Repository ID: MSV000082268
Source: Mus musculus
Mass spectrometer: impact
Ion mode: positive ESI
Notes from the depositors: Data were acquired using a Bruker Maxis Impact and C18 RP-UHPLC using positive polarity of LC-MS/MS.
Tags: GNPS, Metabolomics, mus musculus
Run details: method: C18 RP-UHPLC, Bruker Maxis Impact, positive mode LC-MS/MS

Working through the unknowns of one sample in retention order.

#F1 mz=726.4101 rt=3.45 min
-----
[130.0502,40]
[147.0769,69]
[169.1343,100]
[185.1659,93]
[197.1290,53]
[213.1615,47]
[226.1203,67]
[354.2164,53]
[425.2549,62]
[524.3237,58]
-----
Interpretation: Fragments with one fitting formula: 130.0502 C5H8NO3+.

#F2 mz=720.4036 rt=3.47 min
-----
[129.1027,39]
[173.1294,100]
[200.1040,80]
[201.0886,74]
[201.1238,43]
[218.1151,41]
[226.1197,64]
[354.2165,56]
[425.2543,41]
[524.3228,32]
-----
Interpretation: Fragments with one fitting formula: 129.1027 C6H13N2O+.

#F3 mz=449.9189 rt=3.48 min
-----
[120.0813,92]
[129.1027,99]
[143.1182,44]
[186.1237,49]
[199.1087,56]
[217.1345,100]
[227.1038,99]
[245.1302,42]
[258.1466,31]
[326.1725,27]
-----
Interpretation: Fragments with one fitting formula: 143.1182 C7H15N2O+, 129.1027 C6H13N2O+.

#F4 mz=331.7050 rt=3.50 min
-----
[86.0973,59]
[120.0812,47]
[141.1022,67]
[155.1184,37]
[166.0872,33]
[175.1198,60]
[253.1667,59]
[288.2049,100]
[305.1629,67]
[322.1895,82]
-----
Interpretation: Not annotated.

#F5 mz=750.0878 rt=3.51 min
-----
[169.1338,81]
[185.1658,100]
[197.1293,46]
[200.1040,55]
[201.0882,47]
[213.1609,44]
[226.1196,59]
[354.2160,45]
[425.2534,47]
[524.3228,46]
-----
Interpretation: Fragments with one fitting formula: 169.1338 C9H17N2O+.

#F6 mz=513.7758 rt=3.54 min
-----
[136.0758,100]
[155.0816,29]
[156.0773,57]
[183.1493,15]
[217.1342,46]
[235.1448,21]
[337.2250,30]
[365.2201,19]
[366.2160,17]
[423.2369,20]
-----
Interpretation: Fragments with one fitting formula: 136.0758 C8H10NO+. Possible markers: 136.0758 (tyrosine immonium).

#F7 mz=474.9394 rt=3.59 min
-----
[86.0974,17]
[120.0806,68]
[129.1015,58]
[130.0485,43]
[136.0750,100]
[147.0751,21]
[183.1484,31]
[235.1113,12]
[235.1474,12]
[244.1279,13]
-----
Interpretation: No confident match or formula.

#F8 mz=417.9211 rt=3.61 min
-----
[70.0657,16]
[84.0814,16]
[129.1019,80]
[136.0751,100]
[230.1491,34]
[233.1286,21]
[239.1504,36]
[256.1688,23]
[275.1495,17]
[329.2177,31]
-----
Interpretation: Fragments with one fitting formula: 84.0814 C5H10N+, 70.0657 C4H8N+. Possible markers: 84.0814 (lysine or pipecolate immonium), 70.0657 (proline immonium).

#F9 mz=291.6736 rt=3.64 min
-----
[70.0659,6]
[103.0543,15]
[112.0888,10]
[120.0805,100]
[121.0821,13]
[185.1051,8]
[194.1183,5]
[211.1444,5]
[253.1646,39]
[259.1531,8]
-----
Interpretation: No annotation.

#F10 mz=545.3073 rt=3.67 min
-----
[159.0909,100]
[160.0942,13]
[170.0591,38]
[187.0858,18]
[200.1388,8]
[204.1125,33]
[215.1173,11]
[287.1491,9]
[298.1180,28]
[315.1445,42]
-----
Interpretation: Ion C27H41N6O6+, likely [M+H]+ of C27H40N6O6; structure open.
Possible structures for C27H40N6O6 [M+H]+ (probability): CC(C)CC(NC(=O)C(NC(=O)C(CCC(N)=O)NC(=O)C(N)Cc1c[nH]c2ccccc12)C(C)C)C(=O)O (in silico) (12%); CCC(C)C(NC(=O)C(NC(=O)C(CCC(N)=O)NC(=O)C(N)Cc1c[nH]c2ccccc12)C(C)C)C(=O)O (in silico) (7%); something else (81%)
Peaks: 159.0909 C10H11N2+; 170.0591 C11H8NO+; 187.0858 C11H11N2O+; 200.1388 C9H18N3O2+; 204.1125 C11H14N3O+; 215.1173 C13H15N2O+; 298.1180 C16H16N3O3+; 315.1445 C16H19N4O3+

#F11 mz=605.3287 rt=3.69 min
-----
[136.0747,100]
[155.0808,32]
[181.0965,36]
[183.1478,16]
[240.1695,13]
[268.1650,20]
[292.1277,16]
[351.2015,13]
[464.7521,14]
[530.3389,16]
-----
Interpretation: Unknown.

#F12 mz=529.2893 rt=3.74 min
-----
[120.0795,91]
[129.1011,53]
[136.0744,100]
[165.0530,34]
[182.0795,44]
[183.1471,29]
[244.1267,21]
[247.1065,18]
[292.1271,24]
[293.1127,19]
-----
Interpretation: Not annotated.

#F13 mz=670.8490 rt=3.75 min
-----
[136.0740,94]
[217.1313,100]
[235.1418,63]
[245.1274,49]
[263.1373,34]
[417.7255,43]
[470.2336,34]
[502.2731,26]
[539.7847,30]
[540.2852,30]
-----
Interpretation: No annotation.

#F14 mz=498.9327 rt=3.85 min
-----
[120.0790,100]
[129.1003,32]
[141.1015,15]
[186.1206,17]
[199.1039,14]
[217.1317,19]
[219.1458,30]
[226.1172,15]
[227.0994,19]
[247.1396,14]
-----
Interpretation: Unknown.

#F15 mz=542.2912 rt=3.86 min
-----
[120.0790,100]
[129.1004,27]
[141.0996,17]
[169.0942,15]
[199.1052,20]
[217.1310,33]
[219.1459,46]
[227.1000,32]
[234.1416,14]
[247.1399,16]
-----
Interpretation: Unassigned.

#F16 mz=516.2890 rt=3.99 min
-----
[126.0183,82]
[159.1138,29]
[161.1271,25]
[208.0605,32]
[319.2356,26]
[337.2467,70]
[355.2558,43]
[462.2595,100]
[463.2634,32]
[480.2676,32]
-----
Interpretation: Best ion formula, uncertain: C26H44NO7S+. What was isolated is the M+2 isotope of that ion.

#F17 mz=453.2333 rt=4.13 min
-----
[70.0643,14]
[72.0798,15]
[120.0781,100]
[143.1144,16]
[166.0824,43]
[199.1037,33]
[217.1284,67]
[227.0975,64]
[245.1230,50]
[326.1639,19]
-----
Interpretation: Fragments with one fitting formula: 72.0798 C4H10N+, 70.0643 C4H8N+.

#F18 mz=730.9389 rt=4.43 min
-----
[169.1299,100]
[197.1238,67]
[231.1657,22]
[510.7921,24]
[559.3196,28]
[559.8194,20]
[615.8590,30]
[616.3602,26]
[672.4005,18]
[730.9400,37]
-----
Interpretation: Unassigned.

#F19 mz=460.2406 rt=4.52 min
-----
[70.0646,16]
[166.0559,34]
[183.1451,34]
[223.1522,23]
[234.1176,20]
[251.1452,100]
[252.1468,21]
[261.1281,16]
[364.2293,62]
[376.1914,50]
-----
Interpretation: Best ion formula, uncertain: C19H34N5O8+. This spectrum alone may not be enough to confirm it.

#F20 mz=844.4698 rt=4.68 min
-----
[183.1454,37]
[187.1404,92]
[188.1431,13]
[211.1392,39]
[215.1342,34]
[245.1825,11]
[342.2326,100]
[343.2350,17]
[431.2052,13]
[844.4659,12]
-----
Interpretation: Not annotated.

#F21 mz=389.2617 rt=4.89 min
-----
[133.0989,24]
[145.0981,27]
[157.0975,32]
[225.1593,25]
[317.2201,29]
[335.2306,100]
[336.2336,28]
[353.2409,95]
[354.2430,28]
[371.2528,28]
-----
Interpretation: Precursor loses 2 H2O to 353.2409, 3 H2O to 335.2306.

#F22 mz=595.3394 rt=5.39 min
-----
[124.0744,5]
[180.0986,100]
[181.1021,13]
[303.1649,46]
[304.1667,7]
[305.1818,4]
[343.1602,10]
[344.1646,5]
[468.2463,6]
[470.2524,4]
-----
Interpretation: Ion C33H45N4O6+, likely [M+H]+ of C33H44N4O6; structure open. What was isolated is the M+2 isotope of that ion.

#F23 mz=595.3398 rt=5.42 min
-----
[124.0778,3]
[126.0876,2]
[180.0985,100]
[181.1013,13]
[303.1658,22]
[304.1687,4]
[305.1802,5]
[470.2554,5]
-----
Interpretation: Best ion formula, uncertain: C33H45N4O6+. What was isolated is the M+2 isotope of that ion.

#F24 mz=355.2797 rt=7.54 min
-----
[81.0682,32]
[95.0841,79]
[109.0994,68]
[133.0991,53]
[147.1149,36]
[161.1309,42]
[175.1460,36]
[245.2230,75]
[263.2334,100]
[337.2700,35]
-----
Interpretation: Precursor loses H2O to 337.2700.

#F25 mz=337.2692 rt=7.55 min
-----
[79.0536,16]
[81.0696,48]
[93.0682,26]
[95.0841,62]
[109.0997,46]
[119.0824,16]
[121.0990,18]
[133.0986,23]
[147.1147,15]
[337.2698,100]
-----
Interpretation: Fragments with one fitting formula: 81.0696 C6H9+, 79.0536 C6H7+.

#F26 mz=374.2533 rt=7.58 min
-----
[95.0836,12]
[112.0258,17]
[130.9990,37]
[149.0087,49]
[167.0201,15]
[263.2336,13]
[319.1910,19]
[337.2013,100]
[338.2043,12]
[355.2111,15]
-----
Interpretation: No confident match or formula.

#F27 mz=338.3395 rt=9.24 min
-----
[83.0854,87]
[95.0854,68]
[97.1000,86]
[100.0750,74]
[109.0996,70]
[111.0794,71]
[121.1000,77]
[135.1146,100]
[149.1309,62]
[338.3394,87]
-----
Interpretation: The ion is C22H44NO+. Class: Fatty Acyls.
Peaks: 83.0854 C6H11+; 95.0854 C7H11+; 97.1000 C7H13+; 100.0750 C5H10NO+; 111.0794 C7H11O+; 121.1000 C9H13+; 338.3394 C22H44NO+ precursor

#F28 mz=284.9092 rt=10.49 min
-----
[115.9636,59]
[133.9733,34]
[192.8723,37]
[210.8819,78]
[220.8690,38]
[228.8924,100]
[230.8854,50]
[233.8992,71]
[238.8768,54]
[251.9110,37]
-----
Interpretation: Likely inorganic or metal-containing ion.

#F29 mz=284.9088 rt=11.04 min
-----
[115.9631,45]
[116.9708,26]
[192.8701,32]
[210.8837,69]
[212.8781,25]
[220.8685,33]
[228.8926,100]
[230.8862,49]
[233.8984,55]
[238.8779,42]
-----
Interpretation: Likely inorganic or metal-containing ion.

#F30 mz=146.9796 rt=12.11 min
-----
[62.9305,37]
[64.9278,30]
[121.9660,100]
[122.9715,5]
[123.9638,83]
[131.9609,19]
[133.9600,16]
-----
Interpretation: Likely inorganic or metal-containing ion.

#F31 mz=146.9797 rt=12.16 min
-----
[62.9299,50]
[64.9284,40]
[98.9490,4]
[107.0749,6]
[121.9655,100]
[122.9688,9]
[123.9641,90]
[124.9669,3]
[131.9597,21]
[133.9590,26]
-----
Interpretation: Likely inorganic or metal-containing ion.

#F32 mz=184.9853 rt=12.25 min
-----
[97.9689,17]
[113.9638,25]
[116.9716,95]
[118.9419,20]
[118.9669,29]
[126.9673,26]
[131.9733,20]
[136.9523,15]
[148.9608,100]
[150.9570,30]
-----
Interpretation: Likely inorganic or metal-containing ion.

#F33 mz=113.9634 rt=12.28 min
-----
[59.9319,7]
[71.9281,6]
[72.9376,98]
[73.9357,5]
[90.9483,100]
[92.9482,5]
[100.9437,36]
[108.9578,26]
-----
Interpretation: Likely inorganic or metal-containing ion.

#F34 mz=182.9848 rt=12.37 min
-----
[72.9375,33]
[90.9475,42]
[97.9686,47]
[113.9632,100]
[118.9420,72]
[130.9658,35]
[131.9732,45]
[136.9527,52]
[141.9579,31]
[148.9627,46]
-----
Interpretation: Likely inorganic or metal-containing ion.
